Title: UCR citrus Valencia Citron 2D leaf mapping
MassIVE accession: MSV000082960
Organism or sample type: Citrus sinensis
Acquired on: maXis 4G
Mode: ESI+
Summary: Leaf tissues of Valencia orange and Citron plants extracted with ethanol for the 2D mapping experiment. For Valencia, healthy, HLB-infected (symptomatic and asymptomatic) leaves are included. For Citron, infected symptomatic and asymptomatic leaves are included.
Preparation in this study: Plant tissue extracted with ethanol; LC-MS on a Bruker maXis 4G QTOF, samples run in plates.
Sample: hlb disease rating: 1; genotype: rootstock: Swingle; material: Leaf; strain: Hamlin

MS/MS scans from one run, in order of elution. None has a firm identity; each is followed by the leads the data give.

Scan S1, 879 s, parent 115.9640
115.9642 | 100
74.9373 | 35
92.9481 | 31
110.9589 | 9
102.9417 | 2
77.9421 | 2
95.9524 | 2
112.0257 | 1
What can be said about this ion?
Likely inorganic or metal-containing ion. Estimated probability 0.80.

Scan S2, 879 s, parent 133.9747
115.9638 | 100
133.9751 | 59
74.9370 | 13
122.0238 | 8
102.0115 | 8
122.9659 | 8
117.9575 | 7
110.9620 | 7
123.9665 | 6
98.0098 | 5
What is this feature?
Likely inorganic or metal-containing ion. Estimated probability 0.80.

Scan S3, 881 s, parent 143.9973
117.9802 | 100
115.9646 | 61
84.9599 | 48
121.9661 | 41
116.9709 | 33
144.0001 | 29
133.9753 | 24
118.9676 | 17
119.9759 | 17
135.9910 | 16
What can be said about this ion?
Likely inorganic or metal-containing ion. Estimated probability 0.80.

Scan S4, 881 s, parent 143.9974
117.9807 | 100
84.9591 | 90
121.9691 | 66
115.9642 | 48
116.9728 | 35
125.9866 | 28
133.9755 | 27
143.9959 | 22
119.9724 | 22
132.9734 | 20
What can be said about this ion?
Likely inorganic or metal-containing ion. Estimated probability 0.80.

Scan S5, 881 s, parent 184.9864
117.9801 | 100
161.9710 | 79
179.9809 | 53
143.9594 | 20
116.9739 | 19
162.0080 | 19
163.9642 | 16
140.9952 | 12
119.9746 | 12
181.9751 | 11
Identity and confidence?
Likely inorganic or metal-containing ion. Estimated probability 0.80.

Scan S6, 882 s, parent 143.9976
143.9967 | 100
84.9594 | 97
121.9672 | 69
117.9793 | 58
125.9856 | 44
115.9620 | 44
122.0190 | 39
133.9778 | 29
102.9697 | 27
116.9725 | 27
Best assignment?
Likely inorganic or metal-containing ion. Estimated probability 0.80.

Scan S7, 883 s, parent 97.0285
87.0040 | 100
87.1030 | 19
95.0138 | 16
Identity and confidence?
Ion formula probably C5H5O2+. A better scan would help confirm this.

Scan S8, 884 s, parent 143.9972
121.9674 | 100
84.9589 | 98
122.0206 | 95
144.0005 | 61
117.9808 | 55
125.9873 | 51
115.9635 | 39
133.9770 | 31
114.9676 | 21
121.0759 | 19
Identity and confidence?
Likely inorganic or metal-containing ion. Estimated probability 0.80.
